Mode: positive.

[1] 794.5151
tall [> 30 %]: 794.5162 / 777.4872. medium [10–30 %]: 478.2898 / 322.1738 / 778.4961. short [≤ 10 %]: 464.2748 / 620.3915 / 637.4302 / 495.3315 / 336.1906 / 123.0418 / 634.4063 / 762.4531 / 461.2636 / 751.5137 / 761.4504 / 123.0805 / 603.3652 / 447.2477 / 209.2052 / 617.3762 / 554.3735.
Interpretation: Mass differences fit NH3 to 777.4872. By mass alone: 123.0805 C8H11O+. Formula: undetermined. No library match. RT 8.2 min.

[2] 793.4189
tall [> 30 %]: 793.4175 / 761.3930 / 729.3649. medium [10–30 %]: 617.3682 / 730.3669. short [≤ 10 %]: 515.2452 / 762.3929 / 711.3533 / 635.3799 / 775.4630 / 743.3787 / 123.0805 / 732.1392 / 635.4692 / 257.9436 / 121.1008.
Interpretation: Mass differences fit CH4O to 761.3930. By mass alone: 123.0805 C8H11O+, 121.1008 C9H13+. Formula: undetermined. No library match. RT 8.3 min.

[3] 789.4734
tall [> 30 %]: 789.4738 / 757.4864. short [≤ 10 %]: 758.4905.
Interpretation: Tentative composition C42H70NaO12+. Another ion of the same compound would help confirm this. RT 8.5 min.

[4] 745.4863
tall [> 30 %]: 745.4874 [precursor]. medium [10–30 %]: 727.4765 [C41H68NaO9+ (H2O lost)]. short [≤ 10 %]: 728.4811 / 125.0961 [C8H13O+] / 645.4190.
Interpretation: Ion C41H70NaO10+, likely [M+Na]+ of C41H70O10; structure open. RT 8.6 min.
Candidates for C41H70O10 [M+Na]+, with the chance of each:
- Leptolyngbyolide C, COC1CC(C)OC(CCC(C)C(O)C(C)C2OC(=O)C=CC(C)=CCC(O)CC3C=CCC(CC(OC)C(C)C(OC)CC(OC)C2C)O3)C1 (0.29)
- COC1CC(C)OC(CCCC(C)C(O)C(C)C2OC(=O)C=CC(C)=CCC(O)CC3C=CCC(CC(OC)C(C)C(OC)CC(O)C2C)O3)C1 (in silico) (0.04)
- COC1CC(C)OC(CCC(C)C(O)C(C)C2OC(=O)C=CC(C)=CCCCC3C=CCC(CC(OC)C(CO)C(OC)CC(OC)C2C)O3)C1 (in silico) (0.03)
- other (0.64)

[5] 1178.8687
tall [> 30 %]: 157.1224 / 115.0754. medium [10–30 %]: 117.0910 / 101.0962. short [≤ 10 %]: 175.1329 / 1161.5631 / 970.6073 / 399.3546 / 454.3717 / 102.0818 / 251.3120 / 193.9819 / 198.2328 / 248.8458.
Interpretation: By mass alone: 157.1224 C9H17O2+, 117.0910 C6H13O2+, 115.0754 C6H11O2+, 101.0962 C6H13O+. Formula: undetermined. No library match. RT 8.8 min.

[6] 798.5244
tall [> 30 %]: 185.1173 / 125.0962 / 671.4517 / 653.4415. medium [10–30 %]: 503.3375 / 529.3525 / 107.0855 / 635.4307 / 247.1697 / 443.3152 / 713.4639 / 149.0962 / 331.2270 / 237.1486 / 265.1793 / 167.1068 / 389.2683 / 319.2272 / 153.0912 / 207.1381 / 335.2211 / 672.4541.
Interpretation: By mass alone: 153.0912 C9H13O2+, 149.0962 C10H13O+, 125.0962 C8H13O+, 107.0855 C8H11+. Formula: undetermined. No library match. RT 8.9 min.

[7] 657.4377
tall [> 30 %]: 149.0962 [C10H13O+] / 125.0961 [C8H13O+] / 167.1068 [C10H15O2+] / 107.0856 [C8H11+] / 153.0911 [C9H13O2+] / 247.1693 [C16H23O2+] / 265.1800 [C16H25O3+] / 657.4366 [precursor] / 123.0805 [C8H11O+]. medium [10–30 %]: 171.1016 [C9H15O3+] / 639.4247 [C39H59O7+ (H2O lost)] / 331.2268 [C21H31O3+] / 223.1329 [C13H19O3+] / 135.0804 [C9H11O+] / 121.1013 [C9H13+] / 109.0649 [C7H9O+] / 109.1012 [C8H13+] / 207.1377 [C13H19O2+] / 133.1011 [C10H13+] / 147.1167 [C11H15+] / 151.1117 [C10H15O+] / 137.0960 [C9H13O+].
Interpretation: [M+H]+ of C39H60O8; a weak lead is C=CC=CCCC1CC(C)(O)CC2OC3CC4OC5CC(C)C(CCC=C(C)C(C)=CC=O)OC5(C)CC(O)C4OC3(C)CCC2O1 or something close to it. RT 9.0 min.
Candidates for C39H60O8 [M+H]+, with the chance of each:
- C=CC=CCCC1OC2CCC3(C)OC4C(O)CC5(C)OC(CCC=C(C)C(C)=CC=O)C(C)CC5OC4CC3OC2CCC1(C)O (0.23)
- C=CC=CCCC1CC(C)(O)CC2OC3CC4OC5CC(C)C(CCC=C(C)C(C)=CC=O)OC5(C)CC(O)C4OC3(C)CCC2O1 (0.07)
- other (0.70)

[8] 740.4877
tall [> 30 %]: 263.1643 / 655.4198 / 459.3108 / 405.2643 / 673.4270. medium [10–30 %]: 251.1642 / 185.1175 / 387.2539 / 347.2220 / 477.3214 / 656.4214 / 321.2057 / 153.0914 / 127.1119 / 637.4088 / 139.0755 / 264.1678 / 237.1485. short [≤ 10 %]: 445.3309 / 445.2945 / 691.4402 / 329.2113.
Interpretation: By mass alone: 153.0914 C9H13O2+, 127.1119 C8H15O+. Formula: undetermined. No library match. RT 9.1 min.

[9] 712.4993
tall [> 30 %]: 627.4257 [C38H59O7+ (CH11NO3 lost)] / 431.3157 [C27H43O4+] / 645.4360 [C38H61O8+ (CH9NO2 lost)]. medium [10–30 %]: 628.4289 / 609.4151 [C38H57O6+ (CH13NO4 lost)] / 319.2269 [C20H31O3+] / 109.1013 [C8H13+] / 501.3219 / 127.1118 [C8H15O+] / 235.1696 [C15H23O2+] / 417.2997 [C26H41O4+] / 432.3195. short [≤ 10 %]: 646.4398 / 483.3091 / 610.4180 / 321.2066 [C19H29O4+] / 377.2684 [C23H37O4+] / 413.3040 / 399.2917 / 445.3292 / 193.1220 [C12H17O2+] / 171.1015 [C9H15O3+].
Interpretation: [M+NH4]+ of C39H66O10; a weak lead is COC1CC(CC2CCC(C)C(C(C)C(=O)O)O2)OC2(OC(C)(C3CCC(C)(C4OC(C5OC(O)C(C)CC5C)CC4C)O3)CC2C)C1C or something close to it. RT 9.1 min.

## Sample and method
Source: Streptomyces sp.
Mass spectrometer: Q Exactive
Method: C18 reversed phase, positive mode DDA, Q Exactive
Time: 14 days
Material: culture extract
Medium: ISP-2 agar
Extract: methanol
Project: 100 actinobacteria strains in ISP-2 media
